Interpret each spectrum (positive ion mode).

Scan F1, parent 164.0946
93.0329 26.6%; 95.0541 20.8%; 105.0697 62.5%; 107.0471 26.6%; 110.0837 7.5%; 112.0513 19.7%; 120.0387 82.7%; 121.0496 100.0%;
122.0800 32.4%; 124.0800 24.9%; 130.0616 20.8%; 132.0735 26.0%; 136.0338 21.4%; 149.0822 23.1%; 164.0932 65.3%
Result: Tentative composition C7H10N5+. This scan alone may not settle the call. Much of the strong signal is not assigned to this ion. Observed at 3.1 min.

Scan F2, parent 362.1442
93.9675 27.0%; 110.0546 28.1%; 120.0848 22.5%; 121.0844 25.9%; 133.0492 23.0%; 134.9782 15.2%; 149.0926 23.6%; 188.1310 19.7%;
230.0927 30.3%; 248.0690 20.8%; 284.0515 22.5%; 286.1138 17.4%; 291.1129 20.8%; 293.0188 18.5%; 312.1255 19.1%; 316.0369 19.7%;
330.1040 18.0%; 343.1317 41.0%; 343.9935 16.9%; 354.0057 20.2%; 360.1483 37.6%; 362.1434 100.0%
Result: Fragments with one fitting formula: 121.0844 C5H13O3+. No confident formula. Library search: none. Observed at 3.8 min.

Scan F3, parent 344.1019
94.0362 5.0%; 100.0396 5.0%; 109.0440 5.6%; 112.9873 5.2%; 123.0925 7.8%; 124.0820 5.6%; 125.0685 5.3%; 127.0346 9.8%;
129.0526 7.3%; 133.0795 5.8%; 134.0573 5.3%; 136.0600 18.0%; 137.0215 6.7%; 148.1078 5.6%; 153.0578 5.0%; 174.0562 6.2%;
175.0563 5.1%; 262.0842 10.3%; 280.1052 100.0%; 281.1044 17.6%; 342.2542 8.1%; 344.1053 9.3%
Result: Fragments with one fitting formula: 123.0925 C7H11N2+. Candidate ion formulas, none certain: C12H18N5O5S+ (score 0.20, explains 95%). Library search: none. Observed at 2.9 min.

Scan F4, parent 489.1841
125.0700 100.0% (C6H9N2O+); 126.0711 7.0%; 153.1020 8.8% (C8H13N2O+); 181.0981 47.3%; 245.0990 19.1%; 267.0719 7.6%
Result: Tentative composition C20H33N4O6S2+. Observed at 3.7 min.
Chance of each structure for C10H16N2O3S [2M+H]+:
- 30% Cyclo(L-Pro-OMet), C[S+]([O-])CCC1NC(=O)C2CCCN2C1=O
- 70% other

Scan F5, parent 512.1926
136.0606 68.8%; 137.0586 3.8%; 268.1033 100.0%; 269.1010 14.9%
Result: Candidate ion formulas, none certain: C27H30NO9+ (score 0.20, explains 100%). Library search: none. Observed at 2.3 min.

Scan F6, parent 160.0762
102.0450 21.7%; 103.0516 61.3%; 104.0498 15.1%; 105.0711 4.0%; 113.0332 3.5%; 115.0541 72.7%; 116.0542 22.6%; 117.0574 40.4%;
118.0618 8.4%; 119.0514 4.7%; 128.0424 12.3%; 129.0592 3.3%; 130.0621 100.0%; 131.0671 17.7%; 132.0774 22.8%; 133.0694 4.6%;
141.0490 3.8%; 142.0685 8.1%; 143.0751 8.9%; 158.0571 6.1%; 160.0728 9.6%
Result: Likely formula C10H9NO ([M+H]+, ion C10H10NO+). Observed at 2.0 min.

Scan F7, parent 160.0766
89.0322 15.0%; 102.0413 34.2%; 103.0545 42.2% (C8H7+); 104.0539 4.8%; 113.0313 3.7%; 115.0517 89.3%; 116.0549 16.4%; 117.0557 42.3%;
118.0581 4.1%; 119.0478 5.3% (C8H7O+); 129.0457 6.1%; 130.0627 100.0% (C9H8N+); 131.0629 8.1%; 132.0786 32.6% (C9H10N+); 133.0808 4.5%; 140.0503 5.1%;
141.0604 3.7%; 142.0615 10.4%; 143.0725 8.8%; 160.0764 23.6% (precursor)
Result: Likely formula C10H9NO ([M+H]+, ion C10H10NO+). Observed at 3.3 min.

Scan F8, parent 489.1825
101.1373 3.5%; 113.0332 5.0% (C4H5N2O2+); 119.0378 3.7%; 125.0705 100.0% (C6H9N2O+); 126.0668 16.1%; 136.0615 7.4% (C4H10NO4+); 153.0667 7.7% (C7H9N2O2+); 181.1005 24.2%;
245.0920 14.2%; 246.0888 5.2%; 267.0721 21.3%; 273.0069 4.3%; 282.1145 3.5%; 287.9993 3.6%; 341.1118 4.6%; 345.0926 3.9%;
348.3083 4.2%; 355.1019 4.4%; 356.1347 7.3% (C17H26NO3S2+); 400.1955 4.9%; 403.0878 3.6%; 487.1172 4.1%
Result: Tentative composition C20H33N4O6S2+. This scan alone may not settle the call. Observed at 3.5 min.
Chance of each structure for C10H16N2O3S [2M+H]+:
- 30% Cyclo(L-Pro-OMet), C[S+]([O-])CCC1NC(=O)C2CCCN2C1=O
- 70% other

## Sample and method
Organism: Bacteria (unidentified marine isolate)
Mass spectrometer: micrOTOF-Q II
Preparation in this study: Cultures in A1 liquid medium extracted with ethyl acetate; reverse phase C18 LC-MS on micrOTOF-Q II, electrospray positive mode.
Study design: Marine bacteria isolates were grown in A1 liquid medium and extracted with ethyl acetate for molecular networking. Isolates are annotated with insecticidal and cytotoxic activity and origin.
Extract: ethyl acetate
Method: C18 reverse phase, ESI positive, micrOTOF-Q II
Medium: A1 liquid medium
Material: bacterial culture extract
Insecticidal activity class: C
Study: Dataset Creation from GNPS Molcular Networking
